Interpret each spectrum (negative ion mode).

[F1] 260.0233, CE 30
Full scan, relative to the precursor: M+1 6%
- over 33%: 180.0651 [C9H10NO3- (piece *Oc1ccc(CC(N)C(=O)O)cc1)],199.0063 [C8H7O4S- (CH3NO2 lost)],260.0226 [precursor]
- 8 to 33%: 79.9556,119.0485 [C8H7O-],215.0002 [C8H7O5S- (CH3NO lost)]
- up to 8%: 71.0140 [C3H3O2-],80.9640,101.0036,128.0344 [C5H6NO3-],181.0685,185.9993,200.0087,202.0471,217.9883,242.9948 [C9H7O6S- (NH3 lost)]
What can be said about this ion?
[M-H]- of C9H11NO6S, probably tyrosine O-sulfate, NC(Cc1ccc(OS(=O)(=O)O)cc1)C(=O)O. Confidence 0.77. Observed at 129 s.
Chance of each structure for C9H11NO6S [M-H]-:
  tyrosine O-sulfate, NC(Cc1ccc(OS(=O)(=O)O)cc1)C(=O)O, p=0.77
  not listed, p=0.23

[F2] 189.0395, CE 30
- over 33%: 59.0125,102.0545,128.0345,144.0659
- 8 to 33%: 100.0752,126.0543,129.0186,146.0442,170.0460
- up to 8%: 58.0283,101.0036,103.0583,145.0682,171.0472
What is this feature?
Best ion formula, uncertain: C7H9O6-. Much of the strong signal is not assigned to this ion. Observed at 130 s.

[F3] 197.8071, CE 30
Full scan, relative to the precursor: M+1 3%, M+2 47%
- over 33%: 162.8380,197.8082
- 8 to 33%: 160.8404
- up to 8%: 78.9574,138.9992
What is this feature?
Reads as inorganic or metal-containing ion. Confidence 0.80. Observed at 133 s.

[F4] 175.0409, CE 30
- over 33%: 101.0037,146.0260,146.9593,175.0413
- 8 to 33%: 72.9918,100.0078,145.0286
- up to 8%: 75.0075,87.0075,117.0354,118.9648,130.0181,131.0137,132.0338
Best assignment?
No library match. Formula: undetermined. Precursor loses CH2O to 145.0286, C2H5NO2 to 100.0078. Observed at 152 s.

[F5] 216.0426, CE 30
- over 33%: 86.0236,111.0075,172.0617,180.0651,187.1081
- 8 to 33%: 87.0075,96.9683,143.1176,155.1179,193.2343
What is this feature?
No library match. Formula: undetermined. Precursor loses HCl to 180.0651. Observed at 128 s.

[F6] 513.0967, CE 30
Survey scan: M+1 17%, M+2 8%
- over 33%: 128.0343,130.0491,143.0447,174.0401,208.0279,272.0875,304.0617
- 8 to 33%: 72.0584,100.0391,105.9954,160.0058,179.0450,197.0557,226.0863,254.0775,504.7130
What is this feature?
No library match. Formula: undetermined. Observed at 142 s.

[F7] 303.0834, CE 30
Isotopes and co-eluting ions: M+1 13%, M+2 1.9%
- over 33%: 96.0073,110.0233 [C5H4NO2-],128.0343 [C5H6NO3-]
- 8 to 33%: 58.0282,146.0442 [C5H8NO4-],155.0447 [C6H7N2O3-],182.0452 [C8H8NO4-],240.0506 [C10H10NO6- (CH5NO2 lost)]
- up to 8%: 96.9919,111.0263,115.0026,127.0508 [C5H7N2O2-],132.0295 [C4H6NO4-],169.0596,187.0722,196.0598 [C9H10NO4-],226.0347 [C9H8NO6- (C2H7NO2 lost)],245.1140,285.0709 [C11H13N2O7- (H2O lost)]
Identity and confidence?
[M-H]- of C11H16N2O8; probably spaglumic acid, CC(=O)NC(CC(=O)O)C(=O)NC(CCC(=O)O)C(=O)O or a near isomer. Confidence 0.72. Observed at 134 s.
Chance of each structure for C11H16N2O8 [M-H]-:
  spaglumic acid, CC(=O)NC(CC(=O)O)C(=O)NC(CCC(=O)O)C(=O)O, p=0.72
  CC(=O)NC(CC(=O)NC(CCC(=O)O)C(=O)O)C(=O)O, p=0.15
  not listed, p=0.13

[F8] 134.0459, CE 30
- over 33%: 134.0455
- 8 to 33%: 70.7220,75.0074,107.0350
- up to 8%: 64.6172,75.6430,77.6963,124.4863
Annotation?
The ion is C4H8NO4-. This scan alone may not settle the call. Observed at 129 s.

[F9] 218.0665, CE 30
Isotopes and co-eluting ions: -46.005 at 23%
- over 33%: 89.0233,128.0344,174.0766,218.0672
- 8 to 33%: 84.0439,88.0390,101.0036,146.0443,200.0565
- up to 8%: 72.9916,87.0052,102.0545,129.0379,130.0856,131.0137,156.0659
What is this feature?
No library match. Formula: undetermined. Precursor loses C5H7NO3 to 89.0233. Observed at 151 s.

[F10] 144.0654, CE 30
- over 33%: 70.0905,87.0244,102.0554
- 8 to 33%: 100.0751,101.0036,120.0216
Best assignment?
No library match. Formula: undetermined. Precursor loses CO2 to 100.0751. Observed at 125 s.

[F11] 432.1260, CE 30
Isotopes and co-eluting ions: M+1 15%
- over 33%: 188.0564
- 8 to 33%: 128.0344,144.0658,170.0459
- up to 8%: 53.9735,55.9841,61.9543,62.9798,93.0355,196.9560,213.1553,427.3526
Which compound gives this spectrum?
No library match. Formula: undetermined. Observed at 127 s.

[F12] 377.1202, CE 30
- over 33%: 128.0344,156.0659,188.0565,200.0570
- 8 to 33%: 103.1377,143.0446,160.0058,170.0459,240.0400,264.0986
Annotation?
The ion is C14H21N2O10-. Observed at 125 s.

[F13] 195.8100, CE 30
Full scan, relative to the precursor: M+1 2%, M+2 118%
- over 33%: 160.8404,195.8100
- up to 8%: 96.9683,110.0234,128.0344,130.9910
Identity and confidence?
Reads as inorganic or metal-containing ion. Confidence 0.80. Observed at 133 s.

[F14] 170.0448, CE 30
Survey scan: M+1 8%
- over 33%: 128.0344 [C5H6NO3- (C2H2O lost)]
- up to 8%: 129.0379,170.0462 [precursor]
What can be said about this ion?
C7H8NO4-; most likely C7H9NO4 as [M-H]-. No structure assigned. Confidence 0.71. Observed at 124 s.

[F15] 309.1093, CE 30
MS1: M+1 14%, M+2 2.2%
- over 33%: 128.0345 [C5H6NO3-],180.0650 [C9H10NO3-],265.1186,309.1079 [precursor]
- 8 to 33%: 179.0813 [C9H11N2O2-],181.0708,185.0549 [C7H9N2O4-],291.0998
- up to 8%: 102.0545 [C4H8NO2-],113.0703 [C5H9N2O-],127.0508 [C5H7N2O2-],138.0498,152.9923,157.1552,159.0769 [C6H11N2O3-],210.7553,247.1099,261.8777
What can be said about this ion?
[M-H]- of C14H18N2O6; probably tyrosylglutamic acid, NC(Cc1ccc(O)cc1)C(=O)NC(CCC(=O)O)C(=O)O or a near isomer. Likely class: Carboxylic acids and derivatives. Confidence 0.73. Observed at 146 s.
Chance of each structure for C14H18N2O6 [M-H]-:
  tyrosylglutamic acid, NC(Cc1ccc(O)cc1)C(=O)NC(CCC(=O)O)C(=O)O, p=0.73
  not listed, p=0.27

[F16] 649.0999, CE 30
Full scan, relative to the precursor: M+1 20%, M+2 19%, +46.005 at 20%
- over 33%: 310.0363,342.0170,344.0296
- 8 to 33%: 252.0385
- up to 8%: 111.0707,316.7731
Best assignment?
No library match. Formula: undetermined. Observed at 125 s.

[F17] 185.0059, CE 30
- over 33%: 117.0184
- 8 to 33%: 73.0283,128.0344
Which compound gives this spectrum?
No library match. Formula: undetermined. Observed at 131 s.

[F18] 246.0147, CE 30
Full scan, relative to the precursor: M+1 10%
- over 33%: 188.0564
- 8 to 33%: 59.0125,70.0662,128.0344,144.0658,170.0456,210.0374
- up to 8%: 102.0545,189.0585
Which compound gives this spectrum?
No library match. Formula: undetermined. Precursor loses HCl to 210.0374. Observed at 127 s.

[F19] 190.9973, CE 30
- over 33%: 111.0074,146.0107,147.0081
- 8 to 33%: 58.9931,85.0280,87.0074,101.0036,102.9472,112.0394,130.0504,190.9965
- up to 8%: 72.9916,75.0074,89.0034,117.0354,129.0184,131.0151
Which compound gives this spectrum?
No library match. Formula: undetermined. Observed at 141 s.

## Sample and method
Organism: Homo sapiens
Instrument: Agilent 6545 QTOF
Strain: MDA-MB-231
Material: breast cancer cells
Genotype: KDM2B knockdown (shKDM2B)
Extract: 80% methanol
Sample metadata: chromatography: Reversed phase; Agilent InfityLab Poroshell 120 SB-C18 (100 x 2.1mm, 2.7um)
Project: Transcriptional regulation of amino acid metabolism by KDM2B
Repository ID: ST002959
